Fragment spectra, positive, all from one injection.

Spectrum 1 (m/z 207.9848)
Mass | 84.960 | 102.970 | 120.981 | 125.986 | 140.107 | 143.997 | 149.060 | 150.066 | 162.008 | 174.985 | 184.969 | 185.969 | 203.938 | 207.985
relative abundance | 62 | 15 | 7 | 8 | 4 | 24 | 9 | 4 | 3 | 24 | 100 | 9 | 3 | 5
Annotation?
Likely inorganic or metal-containing ion. Confidence 0.80. tR 265 s.

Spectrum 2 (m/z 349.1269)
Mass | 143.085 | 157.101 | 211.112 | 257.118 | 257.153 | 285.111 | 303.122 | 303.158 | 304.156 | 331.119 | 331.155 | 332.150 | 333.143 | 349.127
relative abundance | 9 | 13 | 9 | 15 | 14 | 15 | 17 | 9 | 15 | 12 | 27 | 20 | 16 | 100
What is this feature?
Tentative composition C18H21O7+. Confidence 0.82. tR 255 s.
Annotated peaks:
  143.085: C11H11+
  157.101: C12H13+
  211.112: C15H15O+
  257.118: C16H17O3+ (loss of C2H4O4)
  285.111: C17H17O4+ (loss of CH2O2 + H2O)
  303.122: C17H19O5+ (loss of CH2O2)
  331.119: C18H19O6+ (loss of H2O)
  349.127: precursor

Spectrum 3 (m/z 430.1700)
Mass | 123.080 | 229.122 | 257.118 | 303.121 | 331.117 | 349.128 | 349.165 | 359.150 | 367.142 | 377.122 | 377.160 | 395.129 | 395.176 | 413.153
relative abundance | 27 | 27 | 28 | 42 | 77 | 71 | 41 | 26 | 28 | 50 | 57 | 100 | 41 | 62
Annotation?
Tentative composition C19H28NO10+. Confidence 0.81. tR 258 s.
Annotated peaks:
  123.080: C8H11O+
  229.122: C15H17O2+
  257.118: C16H17O3+
  331.117: C18H19O6+ (loss of CH9NO4)
  349.128: C18H21O7+ (loss of CH7NO3)
  377.122: C19H21O8+ (loss of 2 H2O + NH3)

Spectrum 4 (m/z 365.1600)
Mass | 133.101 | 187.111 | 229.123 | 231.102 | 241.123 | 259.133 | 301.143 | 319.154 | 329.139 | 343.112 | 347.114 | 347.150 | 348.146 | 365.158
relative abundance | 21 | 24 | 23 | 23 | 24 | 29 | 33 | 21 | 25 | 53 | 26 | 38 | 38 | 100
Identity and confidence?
Ion C19H25O7+, likely [M+H]+ of C19H24O7; structure open. Confidence 0.76. tR 273 s.
Annotated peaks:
  133.101: C10H13+
  187.111: C13H15O+
  229.123: C15H17O2+
  231.102: C14H15O3+
  241.123: C16H17O2+
  259.133: C16H19O3+
  301.143: C18H21O4+ (loss of CH2O2 + H2O)
  319.154: C18H23O5+ (loss of CH2O2)
  329.139: C19H21O5+ (loss of 2 H2O)
  347.150: C19H23O6+ (loss of H2O)
  365.158: precursor

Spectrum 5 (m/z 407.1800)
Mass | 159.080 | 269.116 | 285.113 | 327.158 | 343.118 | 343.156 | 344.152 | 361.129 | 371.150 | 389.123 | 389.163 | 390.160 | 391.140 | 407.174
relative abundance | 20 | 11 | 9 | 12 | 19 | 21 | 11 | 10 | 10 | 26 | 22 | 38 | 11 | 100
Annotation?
Formula: undetermined. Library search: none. tR 268 s.

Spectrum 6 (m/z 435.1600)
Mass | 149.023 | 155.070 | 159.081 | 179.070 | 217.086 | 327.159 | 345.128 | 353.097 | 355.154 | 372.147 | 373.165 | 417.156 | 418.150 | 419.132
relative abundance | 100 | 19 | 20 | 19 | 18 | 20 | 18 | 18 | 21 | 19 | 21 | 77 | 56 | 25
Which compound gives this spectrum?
Formula: undetermined. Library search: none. tR 259 s.

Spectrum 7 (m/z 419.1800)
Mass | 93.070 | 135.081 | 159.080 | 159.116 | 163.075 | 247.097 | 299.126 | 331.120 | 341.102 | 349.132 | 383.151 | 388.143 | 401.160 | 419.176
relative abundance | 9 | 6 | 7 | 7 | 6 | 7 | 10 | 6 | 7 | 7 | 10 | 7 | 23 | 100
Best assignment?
Fragments with one fitting formula: 159.116 C12H15+, 135.081 C9H11O+, 93.070 C7H9+. Formula: undetermined. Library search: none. tR 270 s.

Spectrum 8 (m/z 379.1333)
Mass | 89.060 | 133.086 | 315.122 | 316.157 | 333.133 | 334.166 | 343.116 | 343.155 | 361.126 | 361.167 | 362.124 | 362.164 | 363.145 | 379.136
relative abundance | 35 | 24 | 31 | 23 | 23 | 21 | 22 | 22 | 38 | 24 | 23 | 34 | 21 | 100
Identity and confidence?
Fragments with one fitting formula: 133.086 C6H13O3+, 89.060 C4H9O2+. Commonly read as 133.086 (polyethylene glycol unit), 89.060 (polyethylene glycol unit), though other structures fit. Formula: undetermined. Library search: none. tR 265 s.

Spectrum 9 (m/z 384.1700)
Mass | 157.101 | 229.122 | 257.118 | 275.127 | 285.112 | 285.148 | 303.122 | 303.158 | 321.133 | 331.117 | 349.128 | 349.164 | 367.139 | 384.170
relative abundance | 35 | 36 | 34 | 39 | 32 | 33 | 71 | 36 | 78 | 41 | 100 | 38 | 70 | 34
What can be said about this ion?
Likely metal adduct ion. Confidence 0.78. tR 263 s.

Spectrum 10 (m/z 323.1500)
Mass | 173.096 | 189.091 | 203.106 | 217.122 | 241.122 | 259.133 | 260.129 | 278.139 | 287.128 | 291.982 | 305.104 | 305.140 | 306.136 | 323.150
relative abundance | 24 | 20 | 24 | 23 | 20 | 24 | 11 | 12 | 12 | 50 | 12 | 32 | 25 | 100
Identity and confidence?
Reads as calcium adduct ion (CaC14H28O4Na+). Confidence 0.55. tR 267 s.

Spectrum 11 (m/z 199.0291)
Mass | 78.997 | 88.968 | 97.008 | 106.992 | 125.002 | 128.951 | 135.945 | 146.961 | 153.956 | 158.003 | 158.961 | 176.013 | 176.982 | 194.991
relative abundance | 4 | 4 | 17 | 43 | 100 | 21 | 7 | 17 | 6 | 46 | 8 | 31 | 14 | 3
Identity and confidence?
Likely inorganic or metal-containing ion. A better scan would help confirm this. Confidence 0.78. tR 265 s.

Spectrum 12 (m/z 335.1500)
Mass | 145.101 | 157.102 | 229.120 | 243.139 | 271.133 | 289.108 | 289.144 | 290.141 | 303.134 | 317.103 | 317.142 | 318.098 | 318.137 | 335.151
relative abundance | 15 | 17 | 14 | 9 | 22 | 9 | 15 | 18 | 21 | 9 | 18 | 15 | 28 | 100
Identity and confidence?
Neutral losses: CH2O2 to 289.144, C2H6O to 289.108. Fragments with one fitting formula: 157.102 C12H13+, 145.101 C11H13+. Formula: undetermined. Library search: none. tR 256 s.

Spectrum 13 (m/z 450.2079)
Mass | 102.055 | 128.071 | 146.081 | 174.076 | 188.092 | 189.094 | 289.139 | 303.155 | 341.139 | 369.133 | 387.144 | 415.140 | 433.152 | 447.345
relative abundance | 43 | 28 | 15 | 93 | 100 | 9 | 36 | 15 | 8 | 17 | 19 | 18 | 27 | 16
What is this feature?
Fragments with one fitting formula: 146.081 C6H12NO3+, 128.071 C6H10NO2+, 102.055 C4H8NO2+. Formula: undetermined. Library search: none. tR 256 s.

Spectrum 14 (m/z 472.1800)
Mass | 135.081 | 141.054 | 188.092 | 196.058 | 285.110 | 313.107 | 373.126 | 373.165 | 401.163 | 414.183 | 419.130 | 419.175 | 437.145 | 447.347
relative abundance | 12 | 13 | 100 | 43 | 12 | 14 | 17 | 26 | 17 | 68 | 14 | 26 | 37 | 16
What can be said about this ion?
Tentative composition C21H30NO11+. A better scan would help confirm this. Confidence 0.81. tR 254 s.
Annotated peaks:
  135.081: C9H11O+
  141.054: C7H9O3+
  188.092: C8H14NO4+
  313.107: C18H17O5+
  373.126: C20H21O7+ (loss of CH9NO4)
  437.145: C21H25O10+ (loss of H2O + NH3)

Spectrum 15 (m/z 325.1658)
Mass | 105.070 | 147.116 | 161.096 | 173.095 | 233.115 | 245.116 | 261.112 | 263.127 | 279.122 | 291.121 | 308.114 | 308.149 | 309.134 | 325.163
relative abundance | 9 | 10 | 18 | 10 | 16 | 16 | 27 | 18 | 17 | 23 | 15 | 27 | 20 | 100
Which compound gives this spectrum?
Fragments with one fitting formula: 147.116 C11H15+, 105.070 C8H9+. Formula: undetermined. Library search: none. tR 266 s.

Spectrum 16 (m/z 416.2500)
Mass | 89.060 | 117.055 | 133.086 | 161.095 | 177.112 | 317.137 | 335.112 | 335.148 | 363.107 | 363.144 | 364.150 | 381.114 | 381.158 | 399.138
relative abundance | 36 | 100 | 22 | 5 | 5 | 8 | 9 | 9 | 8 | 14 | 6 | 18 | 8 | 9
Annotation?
[M+NH4]+ of C17H34O10; a weak lead is COC(=O)COCCOCCOCCOCCOCCOCCOCCO or something close to it. Likely class: Carboxylic acids and derivatives. Confidence 0.52. tR 262 s.
Ranked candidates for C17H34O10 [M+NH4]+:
  COC(=O)COCCOCCOCCOCCOCCOCCOCCO (0.38)
  none of these (0.62)
Annotated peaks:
  89.060: C4H9O2+
  117.055: C5H9O3+
  133.086: C6H13O3+
  161.095: C11H13O+
  177.112: C8H17O4+

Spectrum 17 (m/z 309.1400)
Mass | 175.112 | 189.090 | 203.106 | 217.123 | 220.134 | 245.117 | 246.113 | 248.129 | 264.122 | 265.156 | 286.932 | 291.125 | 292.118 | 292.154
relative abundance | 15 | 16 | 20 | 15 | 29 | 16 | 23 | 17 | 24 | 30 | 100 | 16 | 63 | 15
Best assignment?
Formula: undetermined. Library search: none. tR 261 s.

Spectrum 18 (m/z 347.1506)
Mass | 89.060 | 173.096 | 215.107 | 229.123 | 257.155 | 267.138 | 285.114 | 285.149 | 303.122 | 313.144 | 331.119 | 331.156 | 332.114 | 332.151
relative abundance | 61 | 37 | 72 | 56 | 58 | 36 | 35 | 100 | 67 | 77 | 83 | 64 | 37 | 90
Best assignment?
Fragments with one fitting formula: 89.060 C4H9O2+. Commonly read as 89.060 (polyethylene glycol unit), though other structures fit. Formula: undetermined. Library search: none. tR 270 s.

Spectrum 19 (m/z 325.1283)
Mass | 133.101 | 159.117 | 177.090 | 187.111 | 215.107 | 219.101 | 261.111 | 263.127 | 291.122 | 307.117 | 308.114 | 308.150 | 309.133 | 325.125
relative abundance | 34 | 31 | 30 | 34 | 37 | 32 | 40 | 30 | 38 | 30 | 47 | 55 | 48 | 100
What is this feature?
Reads as calcium adduct ion (CaC13H23N3O4+). Confidence 0.70. tR 264 s.

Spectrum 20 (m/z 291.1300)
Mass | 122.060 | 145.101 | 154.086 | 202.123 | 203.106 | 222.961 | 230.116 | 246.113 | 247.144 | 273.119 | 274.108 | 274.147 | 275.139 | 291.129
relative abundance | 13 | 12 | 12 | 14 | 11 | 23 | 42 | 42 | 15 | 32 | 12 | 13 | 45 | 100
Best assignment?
Neutral losses: H2O to 273.119. Fragments with one fitting formula: 154.086 C8H12NO2+, 122.060 C7H8NO+. Formula: undetermined. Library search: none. tR 259 s.

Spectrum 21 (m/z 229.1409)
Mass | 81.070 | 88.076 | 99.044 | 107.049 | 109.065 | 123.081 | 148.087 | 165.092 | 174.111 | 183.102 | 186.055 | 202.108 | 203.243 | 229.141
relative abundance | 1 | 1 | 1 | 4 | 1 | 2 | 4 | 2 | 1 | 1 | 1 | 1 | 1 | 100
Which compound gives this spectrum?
The ion is C10H22NaO4+. This ion alone may not settle the call. tR 266 s.

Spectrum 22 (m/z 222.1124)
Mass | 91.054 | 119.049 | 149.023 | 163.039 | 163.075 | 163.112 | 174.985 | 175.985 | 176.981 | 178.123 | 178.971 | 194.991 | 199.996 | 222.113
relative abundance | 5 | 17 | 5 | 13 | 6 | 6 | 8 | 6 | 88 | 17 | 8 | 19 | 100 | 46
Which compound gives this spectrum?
Tentative composition C12H16NO3+. A better scan would help confirm this. Some main peaks are unassigned, so the spectrum may be mixed. tR 262 s.

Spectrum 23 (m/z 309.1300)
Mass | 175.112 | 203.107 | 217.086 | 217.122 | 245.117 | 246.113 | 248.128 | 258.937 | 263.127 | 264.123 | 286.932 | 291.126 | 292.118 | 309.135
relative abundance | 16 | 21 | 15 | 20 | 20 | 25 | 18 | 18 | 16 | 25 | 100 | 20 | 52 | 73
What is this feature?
Tentative composition C16H21O6+. Some main peaks are unassigned, so the spectrum may be mixed. tR 255 s.

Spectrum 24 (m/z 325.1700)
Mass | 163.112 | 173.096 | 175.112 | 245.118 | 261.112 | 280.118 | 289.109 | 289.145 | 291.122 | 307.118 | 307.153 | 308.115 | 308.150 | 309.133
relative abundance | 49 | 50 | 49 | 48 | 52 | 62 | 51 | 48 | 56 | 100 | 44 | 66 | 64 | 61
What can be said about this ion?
Formula: undetermined. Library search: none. tR 260 s.

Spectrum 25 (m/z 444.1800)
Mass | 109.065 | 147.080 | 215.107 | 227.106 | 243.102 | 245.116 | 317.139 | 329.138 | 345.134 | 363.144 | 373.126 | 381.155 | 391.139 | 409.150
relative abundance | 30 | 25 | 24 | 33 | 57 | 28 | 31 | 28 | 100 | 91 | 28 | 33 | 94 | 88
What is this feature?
Fragments with one fitting formula: 109.065 C7H9O+. Formula: undetermined. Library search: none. tR 270 s.

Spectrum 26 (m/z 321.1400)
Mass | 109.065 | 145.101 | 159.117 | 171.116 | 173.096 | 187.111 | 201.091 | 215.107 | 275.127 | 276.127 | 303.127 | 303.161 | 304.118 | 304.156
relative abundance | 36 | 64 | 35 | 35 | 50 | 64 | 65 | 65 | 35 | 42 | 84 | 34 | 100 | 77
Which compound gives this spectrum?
Likely metal adduct ion. Confidence 0.56. tR 268 s.

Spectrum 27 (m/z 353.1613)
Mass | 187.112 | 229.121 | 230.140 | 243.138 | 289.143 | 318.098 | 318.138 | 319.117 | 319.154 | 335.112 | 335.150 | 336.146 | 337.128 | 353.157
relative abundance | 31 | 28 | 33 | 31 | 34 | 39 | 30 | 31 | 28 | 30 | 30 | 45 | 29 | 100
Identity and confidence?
Reads as calcium adduct ion (CaC15H30O5Na+). Confidence 0.64. tR 273 s.

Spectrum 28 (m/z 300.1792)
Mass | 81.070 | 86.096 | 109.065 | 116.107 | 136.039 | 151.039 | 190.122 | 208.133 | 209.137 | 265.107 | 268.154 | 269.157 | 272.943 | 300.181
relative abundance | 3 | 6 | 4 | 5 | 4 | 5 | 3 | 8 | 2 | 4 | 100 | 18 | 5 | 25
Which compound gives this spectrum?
Tentative composition C15H26NO5+. A better scan would help confirm this. Confidence 0.84. tR 260 s.
Annotated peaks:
  86.096: C5H12N+
  109.065: C7H9O+
  116.107: C6H14NO+
  136.039: C7H6NO2+
  151.039: C8H7O3+
  208.133: C12H18NO2+ (loss of C3H8O3)
  268.154: C14H22NO4+ (loss of CH4O)
  300.181: precursor

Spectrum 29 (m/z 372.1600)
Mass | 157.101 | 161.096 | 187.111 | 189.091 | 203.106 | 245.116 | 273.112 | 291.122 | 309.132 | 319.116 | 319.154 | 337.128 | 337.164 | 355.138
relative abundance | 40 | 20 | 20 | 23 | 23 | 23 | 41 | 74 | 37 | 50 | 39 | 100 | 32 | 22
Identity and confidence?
Reads as calcium adduct ion (CaC12H32N2O6S+). Confidence 0.81. tR 271 s.

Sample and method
Source given for the study: environmental samples
Acquired on: Q Exactive
Preparation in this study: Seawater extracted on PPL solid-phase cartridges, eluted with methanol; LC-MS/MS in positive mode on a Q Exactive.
Extract: PPL solid-phase extraction
Material: seawater dissolved organic matter
Method: positive mode
Study: Marine DOM Hawaii K-Bay Survey
Keywords: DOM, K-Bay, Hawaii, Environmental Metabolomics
